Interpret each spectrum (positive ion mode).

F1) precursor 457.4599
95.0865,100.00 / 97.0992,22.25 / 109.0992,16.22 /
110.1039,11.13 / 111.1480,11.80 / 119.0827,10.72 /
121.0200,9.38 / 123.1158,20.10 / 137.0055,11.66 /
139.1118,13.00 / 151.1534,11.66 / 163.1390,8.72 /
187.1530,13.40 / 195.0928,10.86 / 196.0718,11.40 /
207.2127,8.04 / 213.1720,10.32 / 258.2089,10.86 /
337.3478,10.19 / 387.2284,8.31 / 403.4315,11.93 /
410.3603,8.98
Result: Ion formula C29H61O3+; adduct and structure open. This scan alone may not settle the call. Much of the strong signal is not assigned to this ion. RT 9.4 min.

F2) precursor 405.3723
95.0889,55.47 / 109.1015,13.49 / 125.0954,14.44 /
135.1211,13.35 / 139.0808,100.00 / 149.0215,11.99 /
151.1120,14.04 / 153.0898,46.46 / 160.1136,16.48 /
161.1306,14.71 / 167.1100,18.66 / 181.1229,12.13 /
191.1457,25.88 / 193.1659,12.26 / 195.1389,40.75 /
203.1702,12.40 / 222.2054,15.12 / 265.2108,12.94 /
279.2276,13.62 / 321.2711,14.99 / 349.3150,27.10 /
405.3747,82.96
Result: By mass alone: 109.1015 C8H13+. Formula: undetermined. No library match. RT 9.4 min.

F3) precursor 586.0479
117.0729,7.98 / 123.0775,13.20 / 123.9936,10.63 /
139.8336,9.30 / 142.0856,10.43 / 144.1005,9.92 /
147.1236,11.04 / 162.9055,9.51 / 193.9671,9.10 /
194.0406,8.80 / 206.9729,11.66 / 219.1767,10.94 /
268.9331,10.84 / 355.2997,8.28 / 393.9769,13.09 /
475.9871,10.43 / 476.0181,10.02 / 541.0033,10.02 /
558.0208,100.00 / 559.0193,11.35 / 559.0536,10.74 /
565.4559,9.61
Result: By mass alone: 147.1236 C5H15N4O+. Formula: undetermined. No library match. RT 9.4 min.

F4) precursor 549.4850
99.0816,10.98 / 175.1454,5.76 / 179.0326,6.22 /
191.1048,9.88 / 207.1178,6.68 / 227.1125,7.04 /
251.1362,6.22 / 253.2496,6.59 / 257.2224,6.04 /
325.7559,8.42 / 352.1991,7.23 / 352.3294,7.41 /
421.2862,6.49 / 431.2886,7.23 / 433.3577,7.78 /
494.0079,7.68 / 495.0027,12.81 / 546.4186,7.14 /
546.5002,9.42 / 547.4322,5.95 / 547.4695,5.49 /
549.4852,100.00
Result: By mass alone: 99.0816 C6H11O+. Formula: undetermined. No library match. RT 9.5 min.

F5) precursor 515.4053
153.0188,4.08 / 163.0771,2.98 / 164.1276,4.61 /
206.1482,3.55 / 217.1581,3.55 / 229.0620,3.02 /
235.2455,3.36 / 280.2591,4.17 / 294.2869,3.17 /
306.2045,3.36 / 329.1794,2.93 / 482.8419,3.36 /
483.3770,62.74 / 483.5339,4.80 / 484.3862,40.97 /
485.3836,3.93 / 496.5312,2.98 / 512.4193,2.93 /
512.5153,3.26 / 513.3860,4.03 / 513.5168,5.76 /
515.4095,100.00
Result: Tentatively COC(C)(C)CCCC(C)(O)C1CCC2(C)C1C(O)CC1C3(C)CCC(O)C(C)(C)C3CCC12C (C31H56O4, [M+Na]+). This scan alone may not settle the call. RT 9.6 min.
Peak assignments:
515.4095 precursor
483.3770 C30H52NaO3+ (CH4O lost)
217.1581 C15H21O+
Chance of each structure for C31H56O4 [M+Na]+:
COC(C)(C)CCCC(C)(O)C1CCC2(C)C1C(O)CC1C3(C)CCC(O)C(C)(C)C3CCC12C 0.66
none of these 0.34

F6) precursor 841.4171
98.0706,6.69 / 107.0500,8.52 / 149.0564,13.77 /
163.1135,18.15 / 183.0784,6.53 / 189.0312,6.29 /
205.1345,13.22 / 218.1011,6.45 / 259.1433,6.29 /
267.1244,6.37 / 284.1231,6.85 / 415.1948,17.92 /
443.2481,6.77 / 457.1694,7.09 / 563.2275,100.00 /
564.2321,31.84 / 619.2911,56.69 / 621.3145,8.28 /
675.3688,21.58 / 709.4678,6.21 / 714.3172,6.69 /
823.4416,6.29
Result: Tentatively CC(C)(C)c1cc(CCC(=O)OCC(COC(=O)CCc2ccc(O)cc2)(COC(=O)CCc2ccc(O)cc2)COC(=O)CCc2ccc(O)cc2)cc(C(C)(C)C)c1O (C49H60O12, [M+H]+). Likely class: Carboxylic acids and derivatives. This scan alone may not settle the call. RT 9.8 min.
Peak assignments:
619.2911 C36H43O9+
563.2275 C32H35O9+
457.1694 C21H29O11+
443.2481 C19H39O11+
415.1948 C20H31O9+
267.1244 C14H19O5+
107.0500 C7H7O+
Chance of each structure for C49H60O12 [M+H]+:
CC(C)(C)c1cc(CCC(=O)OCC(COC(=O)CCc2ccc(O)cc2)(COC(=O)CCc2ccc(O)cc2)COC(=O)CCc2ccc(O)cc2)cc(C(C)(C)C)c1O 0.59
none of these 0.41

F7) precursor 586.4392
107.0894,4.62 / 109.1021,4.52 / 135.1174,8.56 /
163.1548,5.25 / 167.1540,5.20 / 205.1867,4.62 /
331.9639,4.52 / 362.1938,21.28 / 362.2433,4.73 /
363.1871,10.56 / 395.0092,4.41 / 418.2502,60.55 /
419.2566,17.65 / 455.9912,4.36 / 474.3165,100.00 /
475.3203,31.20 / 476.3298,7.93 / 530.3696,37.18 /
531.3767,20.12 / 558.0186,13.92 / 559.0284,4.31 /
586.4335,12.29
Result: By mass alone: 167.1540 C10H19N2+, 163.1548 C6H19N4O+, 135.1174 C10H15+. Formula: undetermined. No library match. RT 9.8 min.

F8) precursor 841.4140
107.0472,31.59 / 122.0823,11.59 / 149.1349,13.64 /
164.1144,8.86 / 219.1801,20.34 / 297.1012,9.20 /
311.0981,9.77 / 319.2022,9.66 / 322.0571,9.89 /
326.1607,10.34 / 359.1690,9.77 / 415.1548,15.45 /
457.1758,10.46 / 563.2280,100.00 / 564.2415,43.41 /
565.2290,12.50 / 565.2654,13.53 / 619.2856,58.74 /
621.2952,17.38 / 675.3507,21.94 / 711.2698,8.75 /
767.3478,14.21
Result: Tentatively CC(C)(C)c1cc(CCC(=O)OCC(COC(=O)CCc2ccc(O)cc2)(COC(=O)CCc2ccc(O)cc2)COC(=O)CCc2ccc(O)cc2)cc(C(C)(C)C)c1O (C49H60O12, [M+H]+). Likely class: Carboxylic acids and derivatives. This scan alone may not settle the call. RT 9.8 min.
Peak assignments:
767.3478 C45H51O11+ (C4H10O lost)
621.2952 C32H45O12+
619.2856 C36H43O9+
565.2654 C29H41O11+
565.2290 C28H37O12+
563.2280 C32H35O9+
457.1758 C32H25O3+
415.1548 C26H23O5+
359.1690 C17H27O8+
311.0981 C11H19O10+
Chance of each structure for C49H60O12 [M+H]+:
CC(C)(C)c1cc(CCC(=O)OCC(COC(=O)CCc2ccc(O)cc2)(COC(=O)CCc2ccc(O)cc2)COC(=O)CCc2ccc(O)cc2)cc(C(C)(C)C)c1O 0.59
none of these 0.41

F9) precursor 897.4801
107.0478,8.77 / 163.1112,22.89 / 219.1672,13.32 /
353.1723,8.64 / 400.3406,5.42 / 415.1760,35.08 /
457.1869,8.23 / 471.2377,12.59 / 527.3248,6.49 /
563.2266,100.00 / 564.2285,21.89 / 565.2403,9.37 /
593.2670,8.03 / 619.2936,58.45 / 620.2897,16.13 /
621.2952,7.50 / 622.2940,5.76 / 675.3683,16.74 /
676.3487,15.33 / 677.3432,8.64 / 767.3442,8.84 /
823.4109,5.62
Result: Best ion formula, uncertain: C53H69O12+. RT 9.8 min.
Peak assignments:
823.4109 C49H59O11+ (C4H10O lost)
767.3442 C45H51O11+
677.3432 C43H49O7+
619.2936 C36H43O9+
565.2403 C32H37O9+
563.2266 C32H35O9+
527.3248 C28H47O9+
471.2377 C27H35O7+
457.1869 C25H29O8+
415.1760 C23H27O7+
353.1723 C22H25O4+
163.1112 C11H15O+
107.0478 C7H7O+
Chance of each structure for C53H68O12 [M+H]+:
CC(C)(C)c1cc(CCC(=O)OCC(COC(=O)CCc2ccc(O)cc2)(COC(=O)CCc2ccc(O)cc2)COC(=O)CCc2cc(C(C)(C)C)c(O)c(C(C)(C)C)c2)ccc1O (in silico) 0.14
none of these 0.86

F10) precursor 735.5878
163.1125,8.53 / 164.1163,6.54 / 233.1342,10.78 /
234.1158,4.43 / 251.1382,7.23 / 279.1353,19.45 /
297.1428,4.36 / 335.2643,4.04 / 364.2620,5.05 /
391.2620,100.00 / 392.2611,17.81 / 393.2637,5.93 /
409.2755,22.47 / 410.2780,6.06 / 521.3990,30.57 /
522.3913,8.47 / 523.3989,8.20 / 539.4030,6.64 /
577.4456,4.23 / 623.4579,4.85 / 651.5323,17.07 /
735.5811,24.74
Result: Best ion formula, uncertain: C43H79N2O7+. RT 9.8 min.
Peak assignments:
735.5811 precursor
623.4579 C35H63N2O7+
577.4456 C35H61O6+
539.4030 C30H55N2O6+
523.3989 C31H55O6+
521.3990 C30H53N2O5+
364.2620 C25H34NO+
297.1428 C14H21N2O5+
279.1353 C14H19N2O4+
251.1382 C13H19N2O3+
233.1342 C18H17+
163.1125 C11H15O+

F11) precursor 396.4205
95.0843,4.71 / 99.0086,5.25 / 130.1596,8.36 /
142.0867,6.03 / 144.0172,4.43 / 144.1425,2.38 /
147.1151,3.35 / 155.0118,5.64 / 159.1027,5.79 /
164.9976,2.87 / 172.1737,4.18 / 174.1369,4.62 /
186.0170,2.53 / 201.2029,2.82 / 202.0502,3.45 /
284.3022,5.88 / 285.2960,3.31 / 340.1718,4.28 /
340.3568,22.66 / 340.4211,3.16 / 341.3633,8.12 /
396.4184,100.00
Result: Best ion formula, uncertain: C26H54NO+. RT 9.9 min.

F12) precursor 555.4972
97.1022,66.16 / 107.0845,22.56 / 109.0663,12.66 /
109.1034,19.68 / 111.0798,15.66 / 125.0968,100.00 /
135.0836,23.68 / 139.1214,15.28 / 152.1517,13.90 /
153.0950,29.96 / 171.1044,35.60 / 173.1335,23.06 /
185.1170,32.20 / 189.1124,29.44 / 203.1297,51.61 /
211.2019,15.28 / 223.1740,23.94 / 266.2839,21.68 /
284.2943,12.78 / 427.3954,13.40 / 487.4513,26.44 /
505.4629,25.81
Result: Best ion formula, uncertain: C34H67O5+. RT 9.9 min.

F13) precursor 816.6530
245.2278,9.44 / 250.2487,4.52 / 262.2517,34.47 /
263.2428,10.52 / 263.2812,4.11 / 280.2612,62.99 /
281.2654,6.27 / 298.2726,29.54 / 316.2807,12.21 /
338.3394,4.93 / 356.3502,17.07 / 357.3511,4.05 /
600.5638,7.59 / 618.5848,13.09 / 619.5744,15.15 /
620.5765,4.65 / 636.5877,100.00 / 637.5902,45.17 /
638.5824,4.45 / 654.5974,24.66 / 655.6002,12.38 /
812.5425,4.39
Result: Tentatively the lipid HexCer 40:1;O4 (C46H89NO10, [M+H]+). RT 9.9 min.
Peak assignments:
655.6002 C44H79O3+
654.5974 C40H80NO5+
638.5824 C43H76NO2+
636.5877 C40H78NO4+
618.5848 C40H76NO3+
356.3502 C22H46NO2+
338.3394 C22H44NO+
298.2726 C18H36NO2+
280.2612 C18H34NO+
262.2517 C18H32N+
245.2278 C18H29+

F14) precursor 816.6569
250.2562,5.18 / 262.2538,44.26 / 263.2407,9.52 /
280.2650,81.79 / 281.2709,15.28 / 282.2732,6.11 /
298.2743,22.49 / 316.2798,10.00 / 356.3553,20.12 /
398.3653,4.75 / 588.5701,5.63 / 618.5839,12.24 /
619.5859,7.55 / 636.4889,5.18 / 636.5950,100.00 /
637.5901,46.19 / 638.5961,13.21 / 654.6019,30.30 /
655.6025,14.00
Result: Tentatively the lipid HexCer 40:1;O4 (C46H89NO10, [M+H]+). RT 9.9 min.
Peak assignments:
654.6019 C40H80NO5+
637.5901 C44H77O2+
636.5950 C40H78NO4+
619.5859 C44H75O+
618.5839 C40H76NO3+
588.5701 C39H74NO2+
398.3653 C24H48NO3+
298.2743 C18H36NO2+
280.2650 C18H34NO+
262.2538 C18H32N+

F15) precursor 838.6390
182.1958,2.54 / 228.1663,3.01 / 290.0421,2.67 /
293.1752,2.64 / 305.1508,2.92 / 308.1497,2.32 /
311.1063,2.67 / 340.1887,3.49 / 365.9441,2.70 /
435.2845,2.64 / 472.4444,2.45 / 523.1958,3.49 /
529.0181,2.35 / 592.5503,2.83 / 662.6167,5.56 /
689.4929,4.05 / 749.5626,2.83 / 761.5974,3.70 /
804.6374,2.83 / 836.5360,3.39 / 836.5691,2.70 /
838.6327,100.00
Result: Best ion formula, uncertain: C46H89NNaO10+. This ion alone may not settle the call. RT 10.0 min.

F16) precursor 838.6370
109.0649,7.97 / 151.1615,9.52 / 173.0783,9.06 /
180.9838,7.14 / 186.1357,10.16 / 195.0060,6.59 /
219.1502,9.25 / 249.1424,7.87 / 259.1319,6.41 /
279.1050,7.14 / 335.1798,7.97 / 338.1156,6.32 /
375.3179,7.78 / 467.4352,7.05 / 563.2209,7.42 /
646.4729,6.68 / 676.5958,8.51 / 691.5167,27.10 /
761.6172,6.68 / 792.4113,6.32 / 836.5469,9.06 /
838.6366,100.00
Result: Tentatively the lipid HexCer 40:1;O4 (C46H89NO10, [M+Na]+). This ion alone may not settle the call. RT 10.0 min.
Peak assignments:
838.6366 precursor
761.6172 C43H85O10+ (C3H4NNa lost)
691.5167 C39H72NaO8+
173.0783 C6H14NaO4+
109.0649 C7H9O+

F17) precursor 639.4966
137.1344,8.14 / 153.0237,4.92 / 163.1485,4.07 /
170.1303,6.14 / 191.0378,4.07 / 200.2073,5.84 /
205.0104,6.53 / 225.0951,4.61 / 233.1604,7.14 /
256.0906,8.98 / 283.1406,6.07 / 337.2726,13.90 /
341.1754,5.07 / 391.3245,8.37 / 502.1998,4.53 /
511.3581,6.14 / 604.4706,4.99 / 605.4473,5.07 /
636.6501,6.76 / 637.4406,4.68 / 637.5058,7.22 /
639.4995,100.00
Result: By mass alone: 163.1485 C12H19+. Formula: undetermined. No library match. RT 10.2 min.

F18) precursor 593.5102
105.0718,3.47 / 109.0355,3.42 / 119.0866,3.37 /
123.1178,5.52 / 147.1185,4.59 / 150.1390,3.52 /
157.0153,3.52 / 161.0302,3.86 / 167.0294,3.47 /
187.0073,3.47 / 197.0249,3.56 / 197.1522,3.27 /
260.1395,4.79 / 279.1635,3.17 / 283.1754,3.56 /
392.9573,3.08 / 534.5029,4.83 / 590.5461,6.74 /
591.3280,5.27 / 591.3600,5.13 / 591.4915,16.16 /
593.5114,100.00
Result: By mass alone: 123.1178 C9H15+, 119.0866 C9H11+. Formula: undetermined. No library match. RT 10.3 min.

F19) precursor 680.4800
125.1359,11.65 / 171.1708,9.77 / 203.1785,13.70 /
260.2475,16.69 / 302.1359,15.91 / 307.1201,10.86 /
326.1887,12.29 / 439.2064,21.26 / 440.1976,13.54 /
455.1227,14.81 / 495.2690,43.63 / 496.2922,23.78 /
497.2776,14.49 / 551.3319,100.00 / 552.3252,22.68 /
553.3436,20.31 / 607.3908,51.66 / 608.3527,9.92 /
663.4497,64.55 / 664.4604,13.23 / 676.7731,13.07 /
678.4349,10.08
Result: Best ion formula, uncertain: C42H67NO4P+. Likely class: Organic phosphoric acids and derivatives. RT 10.4 min.
Peak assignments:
663.4497 C42H64O4P+ (NH3 lost)
607.3908 C38H56O4P+ (C4H11N lost)
553.3436 C34H50O4P+
552.3252 C33H47NO4P+
551.3319 C34H48O4P+
497.2776 C30H42O4P+
495.2690 C30H40O4P+
440.1976 C25H31NO4P+
439.2064 C26H32O4P+
203.1785 C15H23+

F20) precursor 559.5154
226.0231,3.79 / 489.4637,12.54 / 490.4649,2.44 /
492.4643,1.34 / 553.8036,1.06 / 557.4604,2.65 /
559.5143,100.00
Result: [M+Na]+ of C34H68N2O2; a weak lead is N-[2-(hexadecanoylamino)ethyl]hexadecanamide, CCCCCCCCCCCCCCCC(=O)NCCNC(=O)CCCCCCCCCCCCCCC or something close to it. Likely class: Fatty Acyls. This ion alone may not settle the call. RT 10.4 min.

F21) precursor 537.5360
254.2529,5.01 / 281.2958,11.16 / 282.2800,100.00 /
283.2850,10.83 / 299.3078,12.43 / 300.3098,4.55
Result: [M+H]+ of C34H68N2O2; a weak lead is N-[2-(hexadecanoylamino)ethyl]hexadecanamide, CCCCCCCCCCCCCCCC(=O)NCCNC(=O)CCCCCCCCCCCCCCC or something close to it. Likely class: Fatty Acyls. RT 10.5 min.
Peak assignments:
299.3078 C18H39N2O+
282.2800 C18H36NO+
281.2958 C18H37N2+
Chance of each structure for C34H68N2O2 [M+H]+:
N-[2-(hexadecanoylamino)ethyl]hexadecanamide, CCCCCCCCCCCCCCCC(=O)NCCNC(=O)CCCCCCCCCCCCCCC 0.65
none of these 0.35

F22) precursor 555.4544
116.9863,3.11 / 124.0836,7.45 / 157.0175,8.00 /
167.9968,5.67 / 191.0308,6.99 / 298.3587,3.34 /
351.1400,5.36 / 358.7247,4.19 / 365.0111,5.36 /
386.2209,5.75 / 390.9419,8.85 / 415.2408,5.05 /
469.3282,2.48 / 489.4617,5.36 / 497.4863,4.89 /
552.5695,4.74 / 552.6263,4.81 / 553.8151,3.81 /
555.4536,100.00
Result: Best ion formula, uncertain: C31H65NaO4P+. This scan alone may not settle the call. RT 10.5 min.

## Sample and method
Source: Trachymyrmex septentrionalis fungus garden
Mass spectrometer: maXis
This injection: material: fungus garden; method: reverse phase C18, ESI positive, maXis Q-TOF; extract: dichloromethane-methanol 2:1; latitude and longitude as deposited: 35.88 N, 78.76 W
Title: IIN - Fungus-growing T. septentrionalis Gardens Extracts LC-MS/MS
